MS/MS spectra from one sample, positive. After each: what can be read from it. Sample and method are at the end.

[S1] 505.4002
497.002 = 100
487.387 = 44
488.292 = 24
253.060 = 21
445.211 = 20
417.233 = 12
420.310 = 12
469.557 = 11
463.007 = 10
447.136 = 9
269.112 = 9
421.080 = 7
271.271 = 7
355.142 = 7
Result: Best ion formula, uncertain: C30H53N2O4+. tR 26.3 min.

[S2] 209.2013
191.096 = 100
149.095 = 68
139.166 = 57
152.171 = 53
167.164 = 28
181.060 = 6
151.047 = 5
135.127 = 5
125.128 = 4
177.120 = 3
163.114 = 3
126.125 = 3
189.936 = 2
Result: Ion formula C13H25N2+; adduct and structure open. This scan alone may not settle the call. tR 26.3 min.

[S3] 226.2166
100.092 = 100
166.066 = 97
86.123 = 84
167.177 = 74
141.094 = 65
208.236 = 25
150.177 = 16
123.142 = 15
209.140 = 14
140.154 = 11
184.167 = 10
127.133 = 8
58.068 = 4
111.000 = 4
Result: Best ion formula, uncertain: C14H28NO+. This scan alone may not settle the call. Much of the strong signal is not assigned to this ion. tR 26.4 min.

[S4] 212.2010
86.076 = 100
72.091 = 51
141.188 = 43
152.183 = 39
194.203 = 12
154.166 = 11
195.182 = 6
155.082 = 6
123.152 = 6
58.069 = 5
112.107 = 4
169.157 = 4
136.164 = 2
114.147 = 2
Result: Best ion formula, uncertain: C13H26NO+. This scan alone may not settle the call. Much of the strong signal is not assigned to this ion. tR 26.4 min.

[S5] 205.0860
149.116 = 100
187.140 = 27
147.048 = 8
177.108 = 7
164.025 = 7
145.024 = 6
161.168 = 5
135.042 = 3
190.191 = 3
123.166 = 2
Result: Ion formula C12H13O3+; adduct and structure open. This scan alone may not settle the call. Much of the strong signal is not assigned to this ion. tR 26.6 min.

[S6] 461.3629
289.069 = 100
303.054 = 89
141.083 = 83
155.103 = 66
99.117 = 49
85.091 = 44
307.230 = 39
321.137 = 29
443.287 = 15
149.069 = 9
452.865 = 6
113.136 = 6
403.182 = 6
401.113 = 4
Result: Best ion formula, uncertain: C29H49O4+. This scan alone may not settle the call. Much of the strong signal is not assigned to this ion. tR 26.7 min.

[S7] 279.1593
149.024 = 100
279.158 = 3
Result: Ion C16H23O4+, likely [M+H]+ of C16H22O4; structure open. Class: Benzene and substituted derivatives. Estimated probability 0.81. tR 26.8 min.
Candidates for C16H22O4 [M+H]+, with the chance of each: Dibutyl phthalate, CCCCOC(=O)c1ccccc1C(=O)OCCCC (0.26); Diisobutyl phthalate, CC(C)COC(=O)c1ccccc1C(=O)OCC(C)C (0.05); Octyl hydrogen phthalate, CCCCCCCCOC(=O)c1ccccc1C(=O)O (0.05); something else (0.64)
Peak formulas, by exact mass: 149.024 C8H5O3+ (C8H18O lost); 279.158 precursor

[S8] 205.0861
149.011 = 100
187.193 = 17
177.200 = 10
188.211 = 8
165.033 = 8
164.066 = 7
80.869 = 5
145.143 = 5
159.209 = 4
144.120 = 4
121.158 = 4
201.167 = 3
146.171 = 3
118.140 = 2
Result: Best ion formula, uncertain: C12H13O3+. This scan alone may not settle the call. Much of the strong signal is not assigned to this ion. tR 27.0 min.

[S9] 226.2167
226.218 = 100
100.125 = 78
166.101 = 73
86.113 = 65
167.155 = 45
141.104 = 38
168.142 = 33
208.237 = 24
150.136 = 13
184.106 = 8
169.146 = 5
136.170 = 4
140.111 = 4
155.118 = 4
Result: Best ion formula, uncertain: C14H28NO+. Much of the strong signal is not assigned to this ion. tR 27.1 min.

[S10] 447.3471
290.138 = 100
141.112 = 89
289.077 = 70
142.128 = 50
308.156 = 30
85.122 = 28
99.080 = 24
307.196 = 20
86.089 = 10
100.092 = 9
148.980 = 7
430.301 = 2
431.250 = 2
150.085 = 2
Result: Best ion formula, uncertain: C28H47O4+. This scan alone may not settle the call. Much of the strong signal is not assigned to this ion. tR 27.2 min.

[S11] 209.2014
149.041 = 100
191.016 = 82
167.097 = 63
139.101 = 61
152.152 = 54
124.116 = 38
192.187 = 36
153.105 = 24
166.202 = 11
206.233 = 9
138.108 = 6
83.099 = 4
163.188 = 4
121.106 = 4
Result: Best ion formula, uncertain: C13H25N2+. This scan alone may not settle the call. tR 27.2 min.

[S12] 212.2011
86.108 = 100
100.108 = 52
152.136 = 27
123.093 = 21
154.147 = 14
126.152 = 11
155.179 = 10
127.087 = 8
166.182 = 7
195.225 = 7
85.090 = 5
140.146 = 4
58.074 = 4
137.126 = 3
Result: Best ion formula, uncertain: C13H26NO+. tR 27.5 min.

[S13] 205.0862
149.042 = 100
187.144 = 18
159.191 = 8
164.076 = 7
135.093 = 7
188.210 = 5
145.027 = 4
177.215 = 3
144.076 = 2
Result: Best ion formula, uncertain: C12H13O3+. This scan alone may not settle the call. Much of the strong signal is not assigned to this ion. tR 27.7 min.

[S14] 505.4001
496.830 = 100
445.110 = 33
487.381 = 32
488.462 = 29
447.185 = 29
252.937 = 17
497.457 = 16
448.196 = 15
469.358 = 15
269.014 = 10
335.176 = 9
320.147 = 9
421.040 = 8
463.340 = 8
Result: Best ion formula, uncertain: C30H53N2O4+. This scan alone may not settle the call. tR 27.7 min.

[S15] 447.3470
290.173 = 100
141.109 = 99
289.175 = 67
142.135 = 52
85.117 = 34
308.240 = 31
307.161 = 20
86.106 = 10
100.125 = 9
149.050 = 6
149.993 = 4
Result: Best ion formula, uncertain: C28H47O4+. This scan alone may not settle the call. Much of the strong signal is not assigned to this ion. tR 27.7 min.

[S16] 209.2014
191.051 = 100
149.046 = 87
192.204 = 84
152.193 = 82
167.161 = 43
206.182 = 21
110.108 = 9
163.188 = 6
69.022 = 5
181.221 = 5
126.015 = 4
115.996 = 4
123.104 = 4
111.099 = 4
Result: Ion formula C13H25N2+; adduct and structure open. This scan alone may not settle the call. tR 27.8 min.

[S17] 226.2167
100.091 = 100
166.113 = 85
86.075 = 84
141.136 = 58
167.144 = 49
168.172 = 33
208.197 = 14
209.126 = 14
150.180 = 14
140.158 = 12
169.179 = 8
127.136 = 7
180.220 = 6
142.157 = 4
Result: Best ion formula, uncertain: C14H28NO+. This scan alone may not settle the call. Much of the strong signal is not assigned to this ion. tR 27.8 min.

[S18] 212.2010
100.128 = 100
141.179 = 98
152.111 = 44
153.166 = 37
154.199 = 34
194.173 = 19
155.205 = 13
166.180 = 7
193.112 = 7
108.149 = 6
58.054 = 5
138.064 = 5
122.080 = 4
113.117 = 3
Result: Ion formula C13H26NO+; adduct and structure open. This scan alone may not settle the call. Much of the strong signal is not assigned to this ion. tR 27.9 min.

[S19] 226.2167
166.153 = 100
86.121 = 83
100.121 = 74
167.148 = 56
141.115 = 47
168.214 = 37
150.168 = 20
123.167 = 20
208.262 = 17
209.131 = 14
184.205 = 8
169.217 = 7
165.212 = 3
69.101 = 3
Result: Best ion formula, uncertain: C14H28NO+. This scan alone may not settle the call. Much of the strong signal is not assigned to this ion. tR 28.2 min.

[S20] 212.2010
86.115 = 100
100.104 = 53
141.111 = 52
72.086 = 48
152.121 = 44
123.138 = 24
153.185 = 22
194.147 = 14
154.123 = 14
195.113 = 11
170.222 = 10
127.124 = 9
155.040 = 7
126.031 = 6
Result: Best ion formula, uncertain: C13H26NO+. Much of the strong signal is not assigned to this ion. tR 28.2 min.

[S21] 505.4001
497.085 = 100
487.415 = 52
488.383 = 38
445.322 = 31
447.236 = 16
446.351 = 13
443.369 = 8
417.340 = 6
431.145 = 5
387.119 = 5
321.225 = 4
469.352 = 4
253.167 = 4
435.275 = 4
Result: Best ion formula, uncertain: C30H53N2O4+. This scan alone may not settle the call. Much of the strong signal is not assigned to this ion. tR 28.3 min.

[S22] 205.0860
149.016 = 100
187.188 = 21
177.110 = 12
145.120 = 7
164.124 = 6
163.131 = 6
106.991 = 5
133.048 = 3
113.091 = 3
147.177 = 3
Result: Best ion formula, uncertain: C12H13O3+. This scan alone may not settle the call. Much of the strong signal is not assigned to this ion. tR 28.4 min.

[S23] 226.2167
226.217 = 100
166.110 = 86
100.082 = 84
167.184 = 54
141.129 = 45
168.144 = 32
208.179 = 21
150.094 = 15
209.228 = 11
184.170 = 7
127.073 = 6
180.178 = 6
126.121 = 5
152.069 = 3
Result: Ion formula C14H28NO+; adduct and structure open. This scan alone may not settle the call. Much of the strong signal is not assigned to this ion. tR 28.6 min.

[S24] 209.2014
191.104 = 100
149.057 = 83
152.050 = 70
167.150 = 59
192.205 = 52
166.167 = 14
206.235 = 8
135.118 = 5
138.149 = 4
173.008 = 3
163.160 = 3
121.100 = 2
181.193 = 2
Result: Ion formula C13H25N2+; adduct and structure open. This scan alone may not settle the call. tR 28.7 min.

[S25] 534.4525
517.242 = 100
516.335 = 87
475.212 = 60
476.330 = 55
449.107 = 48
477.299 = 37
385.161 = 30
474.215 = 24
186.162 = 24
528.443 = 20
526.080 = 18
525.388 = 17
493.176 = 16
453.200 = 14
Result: Best ion formula, uncertain: C33H60NO4+. This scan alone may not settle the call. Much of the strong signal is not assigned to this ion. tR 28.9 min.

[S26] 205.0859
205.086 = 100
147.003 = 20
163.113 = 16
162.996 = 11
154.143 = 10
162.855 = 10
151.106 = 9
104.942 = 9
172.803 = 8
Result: Best ion formula, uncertain: C12H13O3+. This scan alone may not settle the call. tR 29.0 min.

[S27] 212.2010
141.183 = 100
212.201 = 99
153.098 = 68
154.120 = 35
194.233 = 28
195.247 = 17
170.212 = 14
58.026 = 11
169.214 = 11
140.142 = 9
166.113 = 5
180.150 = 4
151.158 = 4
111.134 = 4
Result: Best ion formula, uncertain: C13H26NO+. This scan alone may not settle the call. Much of the strong signal is not assigned to this ion. tR 29.0 min.

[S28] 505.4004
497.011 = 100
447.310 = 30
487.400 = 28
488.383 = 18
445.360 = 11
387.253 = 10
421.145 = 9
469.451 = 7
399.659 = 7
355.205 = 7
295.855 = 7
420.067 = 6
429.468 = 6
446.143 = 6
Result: Best ion formula, uncertain: C30H53N2O4+. This scan alone may not settle the call. Much of the strong signal is not assigned to this ion. tR 29.0 min.

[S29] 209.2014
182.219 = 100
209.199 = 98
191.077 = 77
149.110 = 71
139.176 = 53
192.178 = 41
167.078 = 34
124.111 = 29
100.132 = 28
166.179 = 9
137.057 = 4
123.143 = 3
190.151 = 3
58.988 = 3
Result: Best ion formula, uncertain: C13H25N2+. This scan alone may not settle the call. tR 29.2 min.

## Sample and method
Acquired on: LTQ Velos ETD
Study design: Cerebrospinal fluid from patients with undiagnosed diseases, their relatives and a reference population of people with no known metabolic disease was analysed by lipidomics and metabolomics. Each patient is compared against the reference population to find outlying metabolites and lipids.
Sample metadata: method: LC-MS/MS lipidomics, positive mode; run type: blank
Project: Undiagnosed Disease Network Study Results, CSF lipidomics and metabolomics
